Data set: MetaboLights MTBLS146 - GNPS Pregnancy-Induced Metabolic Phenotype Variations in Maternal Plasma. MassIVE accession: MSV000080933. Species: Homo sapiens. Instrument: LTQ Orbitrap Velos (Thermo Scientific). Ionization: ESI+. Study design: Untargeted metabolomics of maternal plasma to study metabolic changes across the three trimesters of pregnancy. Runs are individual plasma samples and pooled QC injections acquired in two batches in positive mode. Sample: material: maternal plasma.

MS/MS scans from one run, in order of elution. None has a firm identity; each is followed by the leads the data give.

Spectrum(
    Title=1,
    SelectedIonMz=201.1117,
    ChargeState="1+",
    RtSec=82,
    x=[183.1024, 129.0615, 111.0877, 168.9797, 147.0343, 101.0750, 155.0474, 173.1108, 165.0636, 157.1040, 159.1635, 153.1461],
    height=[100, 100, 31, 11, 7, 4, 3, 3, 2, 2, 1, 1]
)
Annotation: Tentative composition C10H17O4+. This scan alone may not settle the call. Some main peaks are unassigned, so the spectrum may be mixed.

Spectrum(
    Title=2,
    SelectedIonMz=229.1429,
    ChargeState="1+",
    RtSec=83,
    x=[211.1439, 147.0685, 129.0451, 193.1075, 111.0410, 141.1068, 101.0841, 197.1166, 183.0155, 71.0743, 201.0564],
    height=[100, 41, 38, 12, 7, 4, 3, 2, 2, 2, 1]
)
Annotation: Tentative composition C12H21O4+. This scan alone may not settle the call. Some main peaks are unassigned, so the spectrum may be mixed.

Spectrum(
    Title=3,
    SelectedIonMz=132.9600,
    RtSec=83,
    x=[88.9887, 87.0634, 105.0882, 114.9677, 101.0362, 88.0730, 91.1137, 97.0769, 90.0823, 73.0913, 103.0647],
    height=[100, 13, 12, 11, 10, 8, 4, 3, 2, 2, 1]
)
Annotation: Likely inorganic or metal-containing ion. This scan alone may not settle the call. Confidence 0.78.

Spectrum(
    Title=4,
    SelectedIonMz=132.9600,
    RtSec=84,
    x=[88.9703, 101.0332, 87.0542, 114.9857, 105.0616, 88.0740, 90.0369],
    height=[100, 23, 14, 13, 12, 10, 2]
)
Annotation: Likely inorganic or metal-containing ion. This scan alone may not settle the call. Confidence 0.78.

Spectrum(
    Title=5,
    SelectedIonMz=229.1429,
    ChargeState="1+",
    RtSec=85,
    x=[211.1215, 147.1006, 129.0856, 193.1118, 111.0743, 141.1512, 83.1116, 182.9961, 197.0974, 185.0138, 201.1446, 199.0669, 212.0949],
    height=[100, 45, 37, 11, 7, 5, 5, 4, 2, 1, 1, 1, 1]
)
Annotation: Tentative composition C12H21O4+. This scan alone may not settle the call. Some main peaks are unassigned, so the spectrum may be mixed.

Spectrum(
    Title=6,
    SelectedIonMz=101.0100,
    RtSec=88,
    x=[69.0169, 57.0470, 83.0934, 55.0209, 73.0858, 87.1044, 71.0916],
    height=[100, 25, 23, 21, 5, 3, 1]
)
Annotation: Likely inorganic or metal-containing ion. This scan alone may not settle the call. Confidence 0.78.

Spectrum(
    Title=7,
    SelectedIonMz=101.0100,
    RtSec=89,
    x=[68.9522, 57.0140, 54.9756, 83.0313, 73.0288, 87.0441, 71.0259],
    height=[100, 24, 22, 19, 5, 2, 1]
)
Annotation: Likely inorganic or metal-containing ion. This scan alone may not settle the call. Confidence 0.78.

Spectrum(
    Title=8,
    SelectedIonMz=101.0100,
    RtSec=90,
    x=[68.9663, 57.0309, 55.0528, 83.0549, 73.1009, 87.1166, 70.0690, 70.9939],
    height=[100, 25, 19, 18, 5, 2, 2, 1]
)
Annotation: Likely inorganic or metal-containing ion. This scan alone may not settle the call. Confidence 0.78.

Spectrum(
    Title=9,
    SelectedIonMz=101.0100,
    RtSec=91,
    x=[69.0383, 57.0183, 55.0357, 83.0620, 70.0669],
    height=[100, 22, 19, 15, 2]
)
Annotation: Likely inorganic or metal-containing ion. This scan alone may not settle the call. Confidence 0.78.

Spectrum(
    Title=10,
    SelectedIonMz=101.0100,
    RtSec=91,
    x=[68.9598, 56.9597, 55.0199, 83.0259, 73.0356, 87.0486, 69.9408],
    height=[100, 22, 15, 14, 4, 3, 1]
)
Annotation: Likely inorganic or metal-containing ion. This scan alone may not settle the call. Confidence 0.78.

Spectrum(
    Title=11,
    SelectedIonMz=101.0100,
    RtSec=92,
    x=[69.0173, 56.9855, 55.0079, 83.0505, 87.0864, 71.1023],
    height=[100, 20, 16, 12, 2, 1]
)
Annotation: Likely inorganic or metal-containing ion. This scan alone may not settle the call. Confidence 0.78.

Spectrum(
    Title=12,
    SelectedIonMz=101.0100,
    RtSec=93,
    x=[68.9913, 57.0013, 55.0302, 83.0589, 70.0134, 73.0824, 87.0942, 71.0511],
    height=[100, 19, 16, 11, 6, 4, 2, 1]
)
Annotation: Likely inorganic or metal-containing ion. This scan alone may not settle the call. Confidence 0.78.

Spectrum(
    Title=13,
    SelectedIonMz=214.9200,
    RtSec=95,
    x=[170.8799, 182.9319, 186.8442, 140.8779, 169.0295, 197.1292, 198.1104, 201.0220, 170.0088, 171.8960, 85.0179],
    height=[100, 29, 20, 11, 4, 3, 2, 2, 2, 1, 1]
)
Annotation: Likely inorganic or metal-containing ion. This scan alone may not settle the call. Confidence 0.78.

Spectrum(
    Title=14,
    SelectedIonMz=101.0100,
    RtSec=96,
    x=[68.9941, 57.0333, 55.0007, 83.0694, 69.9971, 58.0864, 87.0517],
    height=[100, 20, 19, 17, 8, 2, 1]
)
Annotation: Likely inorganic or metal-containing ion. This scan alone may not settle the call. Confidence 0.78.

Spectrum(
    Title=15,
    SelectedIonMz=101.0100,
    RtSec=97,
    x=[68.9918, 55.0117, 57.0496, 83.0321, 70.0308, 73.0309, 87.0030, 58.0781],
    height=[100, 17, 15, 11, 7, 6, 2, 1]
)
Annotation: Likely inorganic or metal-containing ion. This scan alone may not settle the call. Confidence 0.78.

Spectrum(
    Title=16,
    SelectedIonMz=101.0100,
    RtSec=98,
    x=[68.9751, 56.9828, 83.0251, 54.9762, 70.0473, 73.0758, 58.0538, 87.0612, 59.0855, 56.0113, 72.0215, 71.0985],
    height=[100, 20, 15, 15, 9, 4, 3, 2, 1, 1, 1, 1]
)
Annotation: Likely inorganic or metal-containing ion. Confidence 0.80.

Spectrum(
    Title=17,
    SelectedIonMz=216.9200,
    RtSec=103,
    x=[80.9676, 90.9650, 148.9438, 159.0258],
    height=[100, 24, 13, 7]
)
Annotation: Likely inorganic or metal-containing ion. This scan alone may not settle the call. Confidence 0.78.

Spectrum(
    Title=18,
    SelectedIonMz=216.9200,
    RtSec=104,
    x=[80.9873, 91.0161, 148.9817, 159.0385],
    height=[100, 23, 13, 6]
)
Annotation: Likely inorganic or metal-containing ion. Confidence 0.65.

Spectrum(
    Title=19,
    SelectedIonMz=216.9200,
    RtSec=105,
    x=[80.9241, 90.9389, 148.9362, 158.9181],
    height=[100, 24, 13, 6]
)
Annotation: Likely inorganic or metal-containing ion. Confidence 0.65.
